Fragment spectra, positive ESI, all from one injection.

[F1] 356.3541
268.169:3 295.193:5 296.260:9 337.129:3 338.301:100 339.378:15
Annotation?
Composition C22H46NO2+; not identified further. Some main peaks are unassigned, so the spectrum may be mixed. RT 29.8 min.

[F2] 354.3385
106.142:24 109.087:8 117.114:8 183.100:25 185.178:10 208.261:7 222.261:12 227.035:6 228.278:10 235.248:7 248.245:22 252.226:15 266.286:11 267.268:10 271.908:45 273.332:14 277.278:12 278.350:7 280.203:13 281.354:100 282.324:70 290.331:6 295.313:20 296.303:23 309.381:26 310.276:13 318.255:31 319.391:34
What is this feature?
Tentative composition C22H44NO2+. Some main peaks are unassigned, so the spectrum may be mixed. RT 29.6 min.

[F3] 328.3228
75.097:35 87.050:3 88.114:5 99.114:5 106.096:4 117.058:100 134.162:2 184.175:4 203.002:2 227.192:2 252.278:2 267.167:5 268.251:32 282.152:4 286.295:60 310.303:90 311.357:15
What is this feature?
Tentative composition C20H42NO2+. Some main peaks are unassigned, so the spectrum may be mixed. RT 29.7 min.

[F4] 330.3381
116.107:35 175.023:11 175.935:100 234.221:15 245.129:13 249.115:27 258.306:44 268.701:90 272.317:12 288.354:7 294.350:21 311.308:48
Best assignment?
Tentative composition C20H44NO2+. Some main peaks are unassigned, so the spectrum may be mixed. RT 29.9 min.

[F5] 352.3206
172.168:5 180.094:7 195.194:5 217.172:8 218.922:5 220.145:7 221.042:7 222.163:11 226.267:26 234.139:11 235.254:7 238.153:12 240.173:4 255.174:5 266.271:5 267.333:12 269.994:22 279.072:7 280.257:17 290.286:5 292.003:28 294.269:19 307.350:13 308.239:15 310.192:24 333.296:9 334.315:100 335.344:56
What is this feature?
Tentative composition C20H43NNaO2+. Another ion of the same compound would help confirm this. Some main peaks are unassigned, so the spectrum may be mixed. RT 29.7 min.

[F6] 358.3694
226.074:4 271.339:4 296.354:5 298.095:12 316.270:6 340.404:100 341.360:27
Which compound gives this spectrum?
Tentative composition C22H48NO2+. Some main peaks are unassigned, so the spectrum may be mixed. RT 29.9 min.

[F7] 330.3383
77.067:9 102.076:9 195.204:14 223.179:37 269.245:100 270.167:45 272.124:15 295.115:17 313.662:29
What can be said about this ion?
Tentative composition C20H44NO2+. Some main peaks are unassigned, so the spectrum may be mixed. RT 29.8 min.

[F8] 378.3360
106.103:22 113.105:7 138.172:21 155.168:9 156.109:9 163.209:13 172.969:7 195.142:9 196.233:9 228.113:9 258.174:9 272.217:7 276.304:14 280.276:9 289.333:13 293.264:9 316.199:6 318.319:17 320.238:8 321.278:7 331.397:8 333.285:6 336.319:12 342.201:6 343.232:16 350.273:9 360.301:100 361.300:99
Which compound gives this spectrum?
Tentative composition C22H45NNaO2+. Another ion of the same compound would help confirm this. Some main peaks are unassigned, so the spectrum may be mixed. RT 29.6 min.

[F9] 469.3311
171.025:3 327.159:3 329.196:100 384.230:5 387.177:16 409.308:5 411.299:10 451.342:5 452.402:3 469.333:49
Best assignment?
Tentative composition C28H46NaO4+. A better scan would help confirm this. Some main peaks are unassigned, so the spectrum may be mixed. RT 29.7 min.

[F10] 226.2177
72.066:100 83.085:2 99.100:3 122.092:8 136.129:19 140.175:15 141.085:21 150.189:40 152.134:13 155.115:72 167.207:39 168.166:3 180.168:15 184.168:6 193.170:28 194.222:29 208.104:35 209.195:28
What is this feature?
Tentative composition C14H28NO+. A better scan would help confirm this. Some main peaks are unassigned, so the spectrum may be mixed. RT 29.8 min.

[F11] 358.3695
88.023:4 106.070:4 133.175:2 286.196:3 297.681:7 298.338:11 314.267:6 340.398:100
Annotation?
Tentative composition C22H48NO2+. RT 29.6 min.

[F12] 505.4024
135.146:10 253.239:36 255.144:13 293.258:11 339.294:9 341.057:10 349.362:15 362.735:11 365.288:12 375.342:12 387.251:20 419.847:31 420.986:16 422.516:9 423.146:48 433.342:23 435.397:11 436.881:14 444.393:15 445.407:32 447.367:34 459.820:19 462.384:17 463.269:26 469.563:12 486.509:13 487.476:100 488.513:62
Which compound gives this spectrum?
Tentative composition C30H53N2O4+. A better scan would help confirm this. Some main peaks are unassigned, so the spectrum may be mixed. RT 29.7 min.

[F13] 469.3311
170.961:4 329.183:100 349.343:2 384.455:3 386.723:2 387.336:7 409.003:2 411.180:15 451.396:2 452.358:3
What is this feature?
Tentative composition C28H46NaO4+. A better scan would help confirm this. Some main peaks are unassigned, so the spectrum may be mixed. RT 29.9 min.

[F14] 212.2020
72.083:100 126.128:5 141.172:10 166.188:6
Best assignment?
Tentative composition C13H26NO+. Some main peaks are unassigned, so the spectrum may be mixed. RT 29.9 min.

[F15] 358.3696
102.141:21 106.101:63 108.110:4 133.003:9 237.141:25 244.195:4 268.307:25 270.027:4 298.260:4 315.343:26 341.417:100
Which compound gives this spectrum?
Tentative composition C22H48NO2+. Some main peaks are unassigned, so the spectrum may be mixed. RT 29.8 min.

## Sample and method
Organism: Homo sapiens
MS platform: LTQ Orbitrap Velos
Strain: HEK293T
Time: 48 h
Material: cells
Treatment: viral protein NSP6 plasmid
Project: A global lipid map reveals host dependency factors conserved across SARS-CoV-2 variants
